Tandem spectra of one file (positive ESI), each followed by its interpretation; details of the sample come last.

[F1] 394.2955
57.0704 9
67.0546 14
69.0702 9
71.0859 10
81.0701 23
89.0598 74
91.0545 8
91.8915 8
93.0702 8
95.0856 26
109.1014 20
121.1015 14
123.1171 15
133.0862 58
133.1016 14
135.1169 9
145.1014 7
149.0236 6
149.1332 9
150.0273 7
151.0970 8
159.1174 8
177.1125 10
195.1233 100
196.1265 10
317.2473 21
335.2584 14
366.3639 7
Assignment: Likely formula C23H36O4 ([M+NH4]+, ion C23H40NO4+). A better scan would help confirm this. tR 6.8 min.

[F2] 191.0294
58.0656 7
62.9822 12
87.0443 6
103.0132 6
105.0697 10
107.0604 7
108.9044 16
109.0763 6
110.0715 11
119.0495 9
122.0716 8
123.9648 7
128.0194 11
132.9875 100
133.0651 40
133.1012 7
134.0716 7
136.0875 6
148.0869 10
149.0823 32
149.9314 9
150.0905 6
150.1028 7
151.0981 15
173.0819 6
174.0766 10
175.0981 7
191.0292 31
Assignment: No annotation. tR 7.0 min.

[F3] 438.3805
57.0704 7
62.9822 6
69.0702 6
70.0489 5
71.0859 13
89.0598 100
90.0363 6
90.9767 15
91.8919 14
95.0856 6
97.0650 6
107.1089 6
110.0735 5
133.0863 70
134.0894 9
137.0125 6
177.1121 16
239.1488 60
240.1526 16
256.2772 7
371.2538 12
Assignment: Main product ions: 239.1488 C10H23O6+, 97.0650 C6H9O+, 95.0856 C7H11+, 71.0859 C5H11+, 69.0702 C5H9+, 57.0704 C4H9+. Likely formula C23H48O6 ([M+NH4]+, ion C23H52NO6+). tR 6.8 min.
Possible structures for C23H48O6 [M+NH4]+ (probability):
- 2-[2-[2-[2-(2-tridecoxyethoxy)ethoxy]ethoxy]ethoxy]ethanol, CCCCCCCCCCCCCOCCOCCOCCOCCOCCO 13%
- CCCCCCCCCCCC(C)OCCOCCOCCOCCOCCO (in silico) 8%
- CCCCCCCC(CCCCC)OCCOCCOCCOCCOCCO 3%
- none of these 76%

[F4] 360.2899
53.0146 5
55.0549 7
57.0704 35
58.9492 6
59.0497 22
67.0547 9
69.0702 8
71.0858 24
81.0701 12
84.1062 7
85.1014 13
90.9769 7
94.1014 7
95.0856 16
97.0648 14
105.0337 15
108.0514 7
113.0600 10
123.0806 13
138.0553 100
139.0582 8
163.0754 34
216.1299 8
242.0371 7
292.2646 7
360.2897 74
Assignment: Ion formula probably C23H38NO2+. tR 7.0 min.

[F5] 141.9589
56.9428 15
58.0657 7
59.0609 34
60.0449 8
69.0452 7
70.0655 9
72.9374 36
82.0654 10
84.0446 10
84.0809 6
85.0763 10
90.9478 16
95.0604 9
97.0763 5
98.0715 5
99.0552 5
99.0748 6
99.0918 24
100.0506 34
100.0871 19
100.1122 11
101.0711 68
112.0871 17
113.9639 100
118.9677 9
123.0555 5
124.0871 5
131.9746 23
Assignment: Likely iron adduct ion: FeC3H4NO2+. tR 6.9 min.

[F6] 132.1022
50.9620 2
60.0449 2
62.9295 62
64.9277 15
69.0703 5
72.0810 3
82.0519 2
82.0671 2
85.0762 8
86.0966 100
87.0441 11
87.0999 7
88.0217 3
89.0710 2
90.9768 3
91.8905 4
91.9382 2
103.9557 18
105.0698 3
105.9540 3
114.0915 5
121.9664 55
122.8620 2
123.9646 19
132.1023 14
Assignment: Precursor loses C2H7N to 87.0441, CH2O2 to 86.0966. Fragment formulas: 114.0915 C6H12NO+, 87.0441 C4H7O2+, 86.0966 C5H12N+, 69.0703 C5H9+. Likely formula C6H13NO2 ([M+H]+, ion C6H14NO2+). Much of the strong signal is not assigned to this ion. tR 7.0 min.

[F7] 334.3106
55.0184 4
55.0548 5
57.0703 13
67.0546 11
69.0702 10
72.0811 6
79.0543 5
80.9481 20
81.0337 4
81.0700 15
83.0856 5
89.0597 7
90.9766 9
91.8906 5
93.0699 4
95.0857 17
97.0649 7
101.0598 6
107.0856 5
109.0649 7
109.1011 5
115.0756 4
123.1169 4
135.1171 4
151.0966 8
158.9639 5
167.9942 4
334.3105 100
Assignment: Fragment formulas: 95.0857 C7H11+, 81.0700 C6H9+. Composition C22H40NO+; not identified further. tR 7.0 min.

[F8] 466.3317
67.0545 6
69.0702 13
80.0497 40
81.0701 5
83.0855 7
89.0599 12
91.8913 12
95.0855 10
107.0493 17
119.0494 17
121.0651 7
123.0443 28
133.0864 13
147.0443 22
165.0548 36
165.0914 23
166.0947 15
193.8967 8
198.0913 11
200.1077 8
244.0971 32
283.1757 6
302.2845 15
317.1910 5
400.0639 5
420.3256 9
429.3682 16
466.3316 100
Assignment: Precursor loses CH2O2 to 420.3256. Main product ions: 165.0548 C9H9O3+, 80.0497 C5H6N+. Ion formula probably C30H44NO3+. tR 6.8 min.

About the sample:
Sample origin: Homo sapiens
Instrument: Q Exactive
Study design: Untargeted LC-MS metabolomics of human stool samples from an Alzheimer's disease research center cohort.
Material: stool
Title: U19 Stanford ADRC Samples
Tags: metabolomics, stool samples
Accession: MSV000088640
